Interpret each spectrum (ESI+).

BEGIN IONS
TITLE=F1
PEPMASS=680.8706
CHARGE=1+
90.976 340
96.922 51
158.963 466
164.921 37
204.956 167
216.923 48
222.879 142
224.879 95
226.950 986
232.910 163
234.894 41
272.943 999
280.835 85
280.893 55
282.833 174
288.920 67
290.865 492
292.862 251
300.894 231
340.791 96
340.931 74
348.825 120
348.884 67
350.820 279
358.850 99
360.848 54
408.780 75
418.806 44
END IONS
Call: Likely inorganic or metal-containing ion. Confidence 0.65. Observed at 0.6 min.

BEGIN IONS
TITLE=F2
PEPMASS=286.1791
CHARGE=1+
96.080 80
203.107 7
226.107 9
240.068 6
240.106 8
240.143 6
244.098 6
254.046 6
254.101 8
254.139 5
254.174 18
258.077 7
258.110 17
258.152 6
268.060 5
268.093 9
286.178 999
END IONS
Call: Tentative composition C18H24NO2+. Confidence 0.73. Observed at 4.3 min.
Assigned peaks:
  96.080 C6H10N+
  286.178 C18H24NO2+ precursor

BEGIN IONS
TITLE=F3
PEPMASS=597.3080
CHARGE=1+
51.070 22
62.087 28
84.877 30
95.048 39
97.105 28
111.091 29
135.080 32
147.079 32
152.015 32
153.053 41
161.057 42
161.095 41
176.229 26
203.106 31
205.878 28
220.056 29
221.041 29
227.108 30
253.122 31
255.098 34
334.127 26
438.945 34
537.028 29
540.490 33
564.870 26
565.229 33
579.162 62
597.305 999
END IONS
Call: Ion formula C25H50NaO14+; adduct and structure open. This ion alone may not settle the call. Observed at 4.6 min.

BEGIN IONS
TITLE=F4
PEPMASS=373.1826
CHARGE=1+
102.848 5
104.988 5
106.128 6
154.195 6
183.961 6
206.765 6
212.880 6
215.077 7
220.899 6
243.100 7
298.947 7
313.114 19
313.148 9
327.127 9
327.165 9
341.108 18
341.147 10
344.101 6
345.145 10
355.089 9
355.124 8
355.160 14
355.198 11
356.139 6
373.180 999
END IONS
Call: Ion formula C16H30NaO8+; adduct and structure open. This ion alone may not settle the call. Observed at 4.9 min.

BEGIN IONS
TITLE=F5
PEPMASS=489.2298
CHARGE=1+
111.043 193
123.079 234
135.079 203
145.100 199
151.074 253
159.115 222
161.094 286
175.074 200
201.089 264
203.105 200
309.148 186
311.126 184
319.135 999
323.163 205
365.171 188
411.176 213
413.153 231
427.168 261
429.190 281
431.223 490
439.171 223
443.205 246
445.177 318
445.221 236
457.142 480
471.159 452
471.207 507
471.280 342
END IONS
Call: Small ions: 159.115 C12H15+, 145.100 C11H13+, 135.079 C9H11O+, 123.079 C8H11O+, 111.043 C6H7O2+. Formula: undetermined. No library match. Observed at 5.8 min.

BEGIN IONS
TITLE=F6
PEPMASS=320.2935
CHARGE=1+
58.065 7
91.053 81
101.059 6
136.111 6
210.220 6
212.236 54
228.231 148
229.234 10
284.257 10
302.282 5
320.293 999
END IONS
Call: Ion C21H38NO+, likely [M]+ of C21H38NO; structure open. Confidence 0.91. Observed at 6.9 min.
Possible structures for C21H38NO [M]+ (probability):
  benzyl-(12-hydroxydodecyl)-dimethylazanium, C[N+](C)(CCCCCCCCCCCCO)Cc1ccccc1 (0.30)
  benzyl-(2-hydroxydodecyl)-dimethylazanium, CCCCCCCCCCC(O)C[N+](C)(C)Cc1ccccc1 (0.12)
  benzyl-(11-hydroxydodecyl)-dimethylazanium, CC(O)CCCCCCCCCC[N+](C)(C)Cc1ccccc1 (0.10)
  something else (0.48)
Assigned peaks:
  58.065 C3H8N+
  91.053 C7H7+
  136.111 C9H14N+
  210.220 C14H28N+
  212.236 C14H30N+
  228.231 C14H30NO+ (loss of C7H8)
  320.293 C21H38NO+ precursor

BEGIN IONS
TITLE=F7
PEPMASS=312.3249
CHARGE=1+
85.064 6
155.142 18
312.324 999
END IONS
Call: Tentative composition C20H42NO+. This scan alone may not settle the call. Confidence 0.88. Observed at 7.9 min.
Assigned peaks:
  85.064 C5H9O+
  155.142 C10H19O+
  312.324 C20H42NO+ precursor

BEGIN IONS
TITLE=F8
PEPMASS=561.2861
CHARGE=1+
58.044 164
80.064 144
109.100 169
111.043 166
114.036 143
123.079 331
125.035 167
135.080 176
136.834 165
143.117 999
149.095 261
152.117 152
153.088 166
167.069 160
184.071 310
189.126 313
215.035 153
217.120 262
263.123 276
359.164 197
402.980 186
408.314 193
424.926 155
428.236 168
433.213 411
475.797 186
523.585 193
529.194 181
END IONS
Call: Small ions: 152.117 C8H14N3+, 149.095 C10H13O+, 143.117 C7H15N2O+, 135.080 C9H11O+. Formula: undetermined. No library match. Observed at 8.0 min.

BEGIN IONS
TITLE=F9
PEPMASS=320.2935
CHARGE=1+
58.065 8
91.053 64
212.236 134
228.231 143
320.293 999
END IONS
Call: Ion C21H38NO+, likely [M]+ of C21H38NO; structure open. Likely class: Benzene and substituted derivatives. Confidence 0.90. Observed at 8.3 min.
Possible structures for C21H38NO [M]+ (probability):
  benzyl-(12-hydroxydodecyl)-dimethylazanium, C[N+](C)(CCCCCCCCCCCCO)Cc1ccccc1 (0.30)
  benzyl-(2-hydroxydodecyl)-dimethylazanium, CCCCCCCCCCC(O)C[N+](C)(C)Cc1ccccc1 (0.12)
  benzyl-(11-hydroxydodecyl)-dimethylazanium, CC(O)CCCCCCCCCC[N+](C)(C)Cc1ccccc1 (0.10)
  something else (0.48)
Assigned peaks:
  58.065 C3H8N+
  91.053 C7H7+
  212.236 C14H30N+
  228.231 C14H30NO+ (loss of C7H8)
  320.293 C21H38NO+ precursor

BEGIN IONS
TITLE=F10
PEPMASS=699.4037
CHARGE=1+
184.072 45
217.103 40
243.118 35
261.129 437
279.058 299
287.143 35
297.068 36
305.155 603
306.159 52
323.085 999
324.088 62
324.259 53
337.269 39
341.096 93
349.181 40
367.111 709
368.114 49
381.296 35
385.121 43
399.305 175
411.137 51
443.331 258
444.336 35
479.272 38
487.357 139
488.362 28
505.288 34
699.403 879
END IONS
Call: [M+Na]+ of C31H65O13P; a weak lead is CCCCCCCCCCCCCOCCOCCOCCOCCOCCOCCOCCOCCOCCOP(=O)(O)O or something close to it. Likely class: Organic phosphoric acids and derivatives. This ion alone may not settle the call. Confidence 0.57. Observed at 9.6 min.
Assigned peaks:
  217.103 C8H18NaO5+
  261.129 C10H22NaO6+
  279.058 C8H17NaO7P+
  305.155 C12H26NaO7+
  323.085 C10H21NaO8P+
  341.096 C10H23NaO9P+
  367.111 C12H25NaO9P+
  385.121 C12H27NaO10P+
  399.305 C21H44NaO5+
  411.137 C14H29NaO10P+
  443.331 C23H48NaO6+
  487.357 C25H52NaO7+
  699.403 C31H65NaO13P+ precursor

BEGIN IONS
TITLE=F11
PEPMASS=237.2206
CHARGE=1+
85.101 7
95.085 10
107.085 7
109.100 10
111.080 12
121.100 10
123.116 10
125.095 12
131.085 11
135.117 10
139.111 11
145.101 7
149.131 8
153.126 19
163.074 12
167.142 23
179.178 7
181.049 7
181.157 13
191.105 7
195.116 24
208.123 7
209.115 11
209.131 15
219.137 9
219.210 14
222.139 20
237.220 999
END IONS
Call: Ion formula C16H29O+; adduct and structure open. Confidence 0.98. Observed at 10.4 min.
Assigned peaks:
  85.101 C6H13+
  95.085 C7H11+
  107.085 C8H11+
  109.100 C8H13+
  111.080 C7H11O+
  121.100 C9H13+
  123.116 C9H15+
  125.095 C8H13O+
  135.117 C10H15+
  139.111 C9H15O+ (loss of C7H14)
  149.131 C11H17+ (loss of C5H12O)
  153.126 C10H17O+ (loss of C6H12)
  167.142 C11H19O+ (loss of C5H10)
  179.178 C13H23+ (loss of C3H6O)
  181.157 C12H21O+ (loss of C4H8)
  237.220 C16H29O+ precursor

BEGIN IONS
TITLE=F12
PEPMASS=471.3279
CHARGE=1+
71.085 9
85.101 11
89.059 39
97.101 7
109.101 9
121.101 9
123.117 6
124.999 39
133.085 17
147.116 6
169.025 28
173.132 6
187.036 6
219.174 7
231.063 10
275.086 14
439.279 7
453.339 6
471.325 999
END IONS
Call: Candidate ion formulas, none certain: C24H48NaO7+, score 0.53. Top candidate: [M+Na]+ of C24H48O7. Under C24H48NaO7+: assigned ions: 147.116 C11H15+, 123.117 C9H15+, 121.101 C9H13+, 109.101 C8H13+, 97.101 C7H13+, 85.101 C6H13+, 71.085 C5H11+. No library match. Observed at 10.6 min.

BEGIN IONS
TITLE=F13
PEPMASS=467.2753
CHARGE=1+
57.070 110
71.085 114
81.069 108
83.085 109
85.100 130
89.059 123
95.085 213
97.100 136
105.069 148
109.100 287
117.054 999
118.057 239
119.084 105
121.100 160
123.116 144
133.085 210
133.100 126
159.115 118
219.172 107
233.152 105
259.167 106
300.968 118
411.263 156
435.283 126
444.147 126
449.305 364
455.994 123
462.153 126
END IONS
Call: Tentative composition C22H44O8P+. This spectrum alone may not be enough to confirm it. Confidence 0.67. Observed at 10.6 min.
Assigned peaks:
  57.070 C4H9+
  71.085 C5H11+
  81.069 C6H9+
  83.085 C6H11+
  85.100 C6H13+
  89.059 C4H9O2+
  95.085 C7H11+
  97.100 C7H13+
  105.069 C8H9+
  109.100 C8H13+
  117.054 C5H9O3+
  119.084 C9H11+
  121.100 C9H13+
  123.116 C9H15+
  133.085 C6H13O3+
  133.100 C10H13+
  159.115 C12H15+
  219.172 C15H23O+
  233.152 C15H21O2+

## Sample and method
Source given for the study: environmental samples
MS platform: LTQ Orbitrap Elite
Run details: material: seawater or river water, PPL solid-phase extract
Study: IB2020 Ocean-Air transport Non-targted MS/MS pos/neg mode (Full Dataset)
